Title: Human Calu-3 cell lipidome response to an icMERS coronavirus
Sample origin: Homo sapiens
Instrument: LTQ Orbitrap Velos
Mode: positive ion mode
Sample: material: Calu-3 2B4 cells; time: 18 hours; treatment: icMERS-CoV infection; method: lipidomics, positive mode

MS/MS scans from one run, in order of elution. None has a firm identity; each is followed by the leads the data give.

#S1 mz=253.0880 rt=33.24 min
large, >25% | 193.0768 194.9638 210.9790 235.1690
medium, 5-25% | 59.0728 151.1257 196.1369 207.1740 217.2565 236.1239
Not annotated.

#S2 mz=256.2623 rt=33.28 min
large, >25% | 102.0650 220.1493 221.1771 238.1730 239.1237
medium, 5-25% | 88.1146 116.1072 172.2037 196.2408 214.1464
Best ion formula, uncertain: C16H34NO+. Much of the strong signal is not assigned to this ion.

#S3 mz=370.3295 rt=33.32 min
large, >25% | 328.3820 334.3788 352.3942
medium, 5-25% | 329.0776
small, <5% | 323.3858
The ion is C22H44NO3+. A better scan would help confirm this. Much of the strong signal is not assigned to this ion.

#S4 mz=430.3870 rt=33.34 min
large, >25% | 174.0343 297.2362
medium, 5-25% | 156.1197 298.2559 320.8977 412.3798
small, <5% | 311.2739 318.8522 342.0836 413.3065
The ion is C25H52NO4+. A better scan would help confirm this.

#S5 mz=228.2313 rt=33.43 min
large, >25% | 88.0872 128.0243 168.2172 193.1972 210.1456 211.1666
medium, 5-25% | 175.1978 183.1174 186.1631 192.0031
Best ion formula, uncertain: C14H30NO+. A better scan would help confirm this. Much of the strong signal is not assigned to this ion.

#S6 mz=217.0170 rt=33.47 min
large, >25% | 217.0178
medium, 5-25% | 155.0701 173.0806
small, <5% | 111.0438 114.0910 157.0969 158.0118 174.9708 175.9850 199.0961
Small ions: 111.0438 C6H7O2+.

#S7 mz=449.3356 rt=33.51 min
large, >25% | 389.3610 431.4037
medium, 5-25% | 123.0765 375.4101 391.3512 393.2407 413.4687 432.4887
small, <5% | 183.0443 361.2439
Best ion formula, uncertain: C26H45N2O4+. A better scan would help confirm this. Much of the strong signal is not assigned to this ion.

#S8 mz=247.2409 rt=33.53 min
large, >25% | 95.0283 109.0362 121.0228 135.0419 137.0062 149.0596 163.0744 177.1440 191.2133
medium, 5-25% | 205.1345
The ion is C18H31+. A better scan would help confirm this. Much of the strong signal is not assigned to this ion.

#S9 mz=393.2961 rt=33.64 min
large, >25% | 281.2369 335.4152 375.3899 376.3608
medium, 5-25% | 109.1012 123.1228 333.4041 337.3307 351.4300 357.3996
The ion is C22H42NaO4+. This ion alone may not settle the call.

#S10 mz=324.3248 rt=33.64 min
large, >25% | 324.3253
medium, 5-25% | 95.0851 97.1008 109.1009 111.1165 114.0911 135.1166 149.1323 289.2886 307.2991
Losses from the precursor: NH3 to 307.2991, H2O + NH3 to 289.2886. Ion C21H42NO+, likely [M+H]+ of C21H41NO; structure open.

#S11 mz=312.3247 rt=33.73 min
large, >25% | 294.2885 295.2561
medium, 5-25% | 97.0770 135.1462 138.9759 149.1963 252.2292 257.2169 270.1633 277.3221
The ion is C20H42NO+. A better scan would help confirm this.

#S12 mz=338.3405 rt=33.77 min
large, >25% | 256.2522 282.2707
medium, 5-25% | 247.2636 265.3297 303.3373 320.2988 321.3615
The ion is C22H44NO+. A better scan would help confirm this. Much of the strong signal is not assigned to this ion.

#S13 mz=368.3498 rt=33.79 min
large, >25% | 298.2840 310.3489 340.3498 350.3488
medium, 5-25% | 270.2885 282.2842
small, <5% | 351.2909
The ion is C23H46NO2+. A better scan would help confirm this.

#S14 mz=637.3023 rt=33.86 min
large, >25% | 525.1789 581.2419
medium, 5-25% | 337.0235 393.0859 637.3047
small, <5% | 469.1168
Losses from the precursor: C4H8 to 581.2419. Candidate ion formulas, none certain: C29H49O15+ (96% of fragment height). The first would be C29H48O15 as [M+H]+. If C29H49O15+: assigned ions: 581.2419 C25H41O15+, 525.1789 C21H33O15+, 393.0859 C11H21O15+.

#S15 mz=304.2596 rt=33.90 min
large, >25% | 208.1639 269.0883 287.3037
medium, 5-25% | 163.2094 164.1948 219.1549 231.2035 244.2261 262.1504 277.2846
The ion is C18H35NNaO+. This ion alone may not settle the call. Much of the strong signal is not assigned to this ion.
